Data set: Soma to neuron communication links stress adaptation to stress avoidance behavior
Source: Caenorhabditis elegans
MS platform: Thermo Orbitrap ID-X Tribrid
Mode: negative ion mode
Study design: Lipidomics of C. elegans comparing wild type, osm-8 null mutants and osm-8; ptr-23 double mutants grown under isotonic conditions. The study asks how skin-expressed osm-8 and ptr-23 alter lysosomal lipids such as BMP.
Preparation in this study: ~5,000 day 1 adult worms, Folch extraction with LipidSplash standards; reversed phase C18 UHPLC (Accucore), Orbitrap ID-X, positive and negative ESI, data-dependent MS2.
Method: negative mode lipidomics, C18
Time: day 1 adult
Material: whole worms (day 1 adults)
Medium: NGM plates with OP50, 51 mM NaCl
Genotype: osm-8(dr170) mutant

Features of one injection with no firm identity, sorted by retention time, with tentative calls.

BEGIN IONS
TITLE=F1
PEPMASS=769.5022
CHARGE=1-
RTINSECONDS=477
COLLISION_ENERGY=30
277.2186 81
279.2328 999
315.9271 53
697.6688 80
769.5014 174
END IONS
Ion C42H74O10P-, likely [M-H]- of C42H75O10P; structure open. Likely class: Glycerophospholipids.
Peak formulas, by exact mass: 279.2328: C18H31O2-; 769.5014: C42H74O10P- precursor

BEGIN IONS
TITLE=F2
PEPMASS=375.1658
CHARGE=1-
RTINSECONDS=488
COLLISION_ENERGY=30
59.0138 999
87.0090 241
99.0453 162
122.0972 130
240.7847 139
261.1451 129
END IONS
Ion formula probably C17H27O9-.
Peak formulas, by exact mass: 59.0138: C2H3O2-; 87.0090: C3H3O3-; 99.0453: C5H7O2-

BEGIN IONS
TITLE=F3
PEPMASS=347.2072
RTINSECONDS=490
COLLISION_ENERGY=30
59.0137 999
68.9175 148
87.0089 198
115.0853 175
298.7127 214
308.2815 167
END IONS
Ion formula probably C17H31O7-. The spectrum may be mixed.
Peak formulas, by exact mass: 59.0137: C2H3O2-; 87.0089: C3H3O3-

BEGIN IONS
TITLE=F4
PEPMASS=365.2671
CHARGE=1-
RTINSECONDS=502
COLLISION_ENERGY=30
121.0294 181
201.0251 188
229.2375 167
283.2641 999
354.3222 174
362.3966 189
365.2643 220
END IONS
Ion formula probably C20H38NaO4-. This ion alone may not settle the call.
Peak formulas, by exact mass: 283.2641: C18H35O2- loss of C2H3NaO2; 365.2643: C20H38NaO4- precursor

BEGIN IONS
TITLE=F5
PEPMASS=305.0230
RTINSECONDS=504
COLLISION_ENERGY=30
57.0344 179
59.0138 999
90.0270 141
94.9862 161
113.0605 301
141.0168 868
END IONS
Reads as salt cluster ion (C8H12O8Na3-). The spectrum may be mixed.

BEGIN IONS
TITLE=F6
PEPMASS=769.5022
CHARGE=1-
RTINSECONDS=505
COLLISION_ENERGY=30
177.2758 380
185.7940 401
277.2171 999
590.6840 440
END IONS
Ion formula probably C42H74O10P-. Much of the strong signal is not assigned to this ion.

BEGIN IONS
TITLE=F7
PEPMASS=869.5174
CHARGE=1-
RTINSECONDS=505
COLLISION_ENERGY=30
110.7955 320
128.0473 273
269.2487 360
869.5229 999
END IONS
Ion C46H78O13P-, likely [M-H]- of C46H79O13P; structure open. A better scan would help confirm this.
Peak formulas, by exact mass: 269.2487: C17H33O2-; 869.5229: C46H78O13P- precursor

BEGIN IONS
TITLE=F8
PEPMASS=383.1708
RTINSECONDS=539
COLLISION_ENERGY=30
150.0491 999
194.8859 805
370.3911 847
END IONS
Ion formula probably C19H27O8-. This ion alone may not settle the call. Much of the strong signal is not assigned to this ion. The spectrum may be mixed.

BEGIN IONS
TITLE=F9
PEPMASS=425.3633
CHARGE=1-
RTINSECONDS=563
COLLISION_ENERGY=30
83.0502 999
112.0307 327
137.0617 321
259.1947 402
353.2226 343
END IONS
Ion formula probably C26H49O4-. Likely class: Fatty Acyls. The spectrum may be mixed.
Peak formulas, by exact mass: 83.0502: C5H7O-; 137.0617: C8H9O2-

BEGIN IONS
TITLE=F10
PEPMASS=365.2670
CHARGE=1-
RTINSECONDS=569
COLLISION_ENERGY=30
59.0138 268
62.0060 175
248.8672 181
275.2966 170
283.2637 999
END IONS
Tentative formulas, best first: C20H36F3O2- (score 0.10, explains 55%). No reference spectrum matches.

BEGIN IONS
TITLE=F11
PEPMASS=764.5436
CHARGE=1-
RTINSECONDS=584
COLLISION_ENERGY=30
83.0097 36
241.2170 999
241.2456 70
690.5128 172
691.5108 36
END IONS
Ion C40H79NO10P-, likely [M+HCOO]- of C39H78NO8P; structure open. Likely class: Glycerophospholipids.
Peak formulas, by exact mass: 241.2170: C15H29O2-

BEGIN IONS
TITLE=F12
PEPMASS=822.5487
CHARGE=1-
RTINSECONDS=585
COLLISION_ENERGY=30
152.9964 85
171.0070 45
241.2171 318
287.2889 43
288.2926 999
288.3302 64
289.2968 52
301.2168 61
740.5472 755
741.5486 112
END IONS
Ion formula probably C42H81NO12P-. This ion alone may not settle the call.

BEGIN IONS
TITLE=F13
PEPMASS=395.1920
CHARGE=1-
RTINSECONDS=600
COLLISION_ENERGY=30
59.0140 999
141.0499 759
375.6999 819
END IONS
Ion formula probably C17H31O10-. This ion alone may not settle the call. The spectrum may be mixed.

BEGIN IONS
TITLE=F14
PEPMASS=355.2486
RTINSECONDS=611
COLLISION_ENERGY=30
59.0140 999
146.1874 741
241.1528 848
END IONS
The ion is C20H35O5-. The spectrum may be mixed.

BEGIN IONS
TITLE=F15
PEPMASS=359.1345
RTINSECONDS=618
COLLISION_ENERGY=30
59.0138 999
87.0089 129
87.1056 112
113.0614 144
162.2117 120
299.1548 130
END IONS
Ion formula probably C16H23O9-. The spectrum may be mixed.
Peak formulas, by exact mass: 59.0138: C2H3O2-; 87.0089: C3H3O3-; 113.0614: C6H9O2-

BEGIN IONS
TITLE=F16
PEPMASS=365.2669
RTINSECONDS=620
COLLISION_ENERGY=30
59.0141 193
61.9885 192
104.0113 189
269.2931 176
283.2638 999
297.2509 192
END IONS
Ion formula probably C20H38NaO4-. This ion alone may not settle the call.
Peak formulas, by exact mass: 59.0141: C2H3O2-; 283.2638: C18H35O2- loss of C2H3NaO2

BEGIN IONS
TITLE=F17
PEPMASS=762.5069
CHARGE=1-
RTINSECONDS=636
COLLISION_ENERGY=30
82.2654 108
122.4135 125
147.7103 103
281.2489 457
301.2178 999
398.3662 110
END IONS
Likely the lipid PE 38:6 (C43H74NO8P, [M-H]-).
Peak formulas, by exact mass: 281.2489: C18H33O2-; 301.2178: C20H29O2-

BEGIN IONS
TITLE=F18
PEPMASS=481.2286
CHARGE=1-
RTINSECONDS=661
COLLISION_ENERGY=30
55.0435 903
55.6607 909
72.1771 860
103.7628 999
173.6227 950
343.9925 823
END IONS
Ion formula probably C21H37O12-. This ion alone may not settle the call. Much of the strong signal is not assigned to this ion. The spectrum may be mixed.

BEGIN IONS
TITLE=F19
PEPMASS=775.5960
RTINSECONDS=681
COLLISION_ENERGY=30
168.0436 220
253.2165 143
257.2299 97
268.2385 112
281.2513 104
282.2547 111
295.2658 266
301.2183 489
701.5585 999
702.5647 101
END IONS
No formula scored well. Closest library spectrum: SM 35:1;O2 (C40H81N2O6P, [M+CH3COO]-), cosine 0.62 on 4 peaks; too weak to name it.

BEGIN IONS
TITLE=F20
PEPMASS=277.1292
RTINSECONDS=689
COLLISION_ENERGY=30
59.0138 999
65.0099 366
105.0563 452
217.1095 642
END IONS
Ion formula probably C12H21O7-. The spectrum may be mixed.
Peak formulas, by exact mass: 59.0138: C2H3O2-; 105.0563: C4H9O3-

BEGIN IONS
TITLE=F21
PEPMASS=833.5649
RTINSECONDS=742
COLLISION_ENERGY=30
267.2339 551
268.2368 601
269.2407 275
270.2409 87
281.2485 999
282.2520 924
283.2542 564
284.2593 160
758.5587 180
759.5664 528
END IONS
Precursor loses C2H2O3 to 759.5664. No formula scored well. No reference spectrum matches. The spectrum may be mixed.

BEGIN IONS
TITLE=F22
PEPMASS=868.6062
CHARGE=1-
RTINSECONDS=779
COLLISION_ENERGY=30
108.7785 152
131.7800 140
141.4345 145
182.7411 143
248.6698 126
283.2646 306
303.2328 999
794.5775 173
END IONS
Ion C48H87NO10P-, likely [M+CH3COO]- of C46H84NO8P; structure open. Likely class: Glycerophospholipids.
Peak formulas, by exact mass: 283.2646: C18H35O2-; 303.2328: C20H31O2-

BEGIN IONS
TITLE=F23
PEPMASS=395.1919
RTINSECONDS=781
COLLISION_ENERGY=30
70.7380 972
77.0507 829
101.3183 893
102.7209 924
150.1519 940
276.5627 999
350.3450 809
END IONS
Ion formula probably C17H31O10-. This ion alone may not settle the call. Much of the strong signal is not assigned to this ion. The spectrum may be mixed.

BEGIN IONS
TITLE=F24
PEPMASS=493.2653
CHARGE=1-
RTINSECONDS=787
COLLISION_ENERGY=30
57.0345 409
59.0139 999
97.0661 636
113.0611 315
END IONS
Ion formula probably C23H41O11-. This ion alone may not settle the call.
Peak formulas, by exact mass: 57.0345: C3H5O-; 59.0139: C2H3O2-; 97.0661: C6H9O-; 113.0611: C6H9O2-

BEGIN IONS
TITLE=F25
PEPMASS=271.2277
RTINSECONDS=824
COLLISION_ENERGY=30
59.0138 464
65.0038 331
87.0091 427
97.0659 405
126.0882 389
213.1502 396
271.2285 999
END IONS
Ion formula probably C16H31O3-. The spectrum may be mixed.
Peak formulas, by exact mass: 59.0138: C2H3O2-; 65.0038: C4HO-; 87.0091: C3H3O3-; 97.0659: C6H9O-; 213.1502: C12H21O3- loss of C4H10; 271.2285: C16H31O3- precursor

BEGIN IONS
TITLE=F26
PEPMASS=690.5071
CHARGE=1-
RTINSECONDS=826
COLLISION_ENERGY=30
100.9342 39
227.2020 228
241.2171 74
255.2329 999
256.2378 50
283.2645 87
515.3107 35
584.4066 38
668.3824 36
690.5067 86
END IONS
A weak lead: PE 32:0, C37H74NO8P, [M-H]-.
Peak formulas, by exact mass: 227.2020: C14H27O2-; 241.2171: C15H29O2-; 255.2329: C16H31O2-; 283.2645: C18H35O2-; 690.5067: C37H73NO8P- precursor

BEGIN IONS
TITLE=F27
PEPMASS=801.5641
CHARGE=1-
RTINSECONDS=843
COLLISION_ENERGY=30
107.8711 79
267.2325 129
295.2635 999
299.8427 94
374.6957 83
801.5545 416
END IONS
Ion formula probably C44H82O10P-.
Peak formulas, by exact mass: 267.2325: C17H31O2-; 295.2635: C19H35O2-

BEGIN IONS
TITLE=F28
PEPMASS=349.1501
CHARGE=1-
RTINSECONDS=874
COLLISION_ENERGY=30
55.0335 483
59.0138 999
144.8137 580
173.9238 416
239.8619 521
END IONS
Ion formula probably C15H25O9-. Much of the strong signal is not assigned to this ion.

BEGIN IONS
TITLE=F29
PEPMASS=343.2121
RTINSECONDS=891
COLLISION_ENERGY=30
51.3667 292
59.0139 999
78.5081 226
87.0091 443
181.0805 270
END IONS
The ion is C18H31O6-. The spectrum may be mixed.
Peak formulas, by exact mass: 59.0139: C2H3O2-; 87.0091: C3H3O3-

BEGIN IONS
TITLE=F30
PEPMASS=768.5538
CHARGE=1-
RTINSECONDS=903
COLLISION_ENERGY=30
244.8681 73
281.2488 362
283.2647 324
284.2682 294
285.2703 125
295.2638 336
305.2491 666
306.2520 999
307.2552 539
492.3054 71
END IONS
The ion is C43H79NO8P-. Likely class: Glycerophospholipids.
Peak formulas, by exact mass: 281.2488: C18H33O2-; 283.2647: C18H35O2-; 295.2638: C19H35O2-; 305.2491: C20H33O2-
